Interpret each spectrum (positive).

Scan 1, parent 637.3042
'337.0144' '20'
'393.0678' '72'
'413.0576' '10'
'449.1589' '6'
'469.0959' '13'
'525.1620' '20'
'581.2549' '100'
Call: Ion formula probably C33H51O8P2+. This scan alone may not settle the call. Elutes at 9.7 min.

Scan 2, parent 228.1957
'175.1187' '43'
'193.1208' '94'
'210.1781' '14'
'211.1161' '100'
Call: Ion formula probably C13H26NO2+. Some main peaks are unassigned, so the spectrum may be mixed. Elutes at 9.9 min.

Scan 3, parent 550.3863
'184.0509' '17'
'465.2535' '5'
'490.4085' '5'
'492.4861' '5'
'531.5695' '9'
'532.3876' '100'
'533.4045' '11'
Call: Ion formula probably C28H57NO7P+. Some main peaks are unassigned, so the spectrum may be mixed. Elutes at 9.6 min.

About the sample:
Species: Homo sapiens
Mass spectrometer: LTQ Velos ETD
Study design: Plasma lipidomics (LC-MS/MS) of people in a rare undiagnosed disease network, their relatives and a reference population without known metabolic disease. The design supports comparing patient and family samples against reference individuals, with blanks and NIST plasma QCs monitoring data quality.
Method: LC-MS/MS lipidomics positive mode
Clinical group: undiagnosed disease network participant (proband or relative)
Material: blood plasma
Study: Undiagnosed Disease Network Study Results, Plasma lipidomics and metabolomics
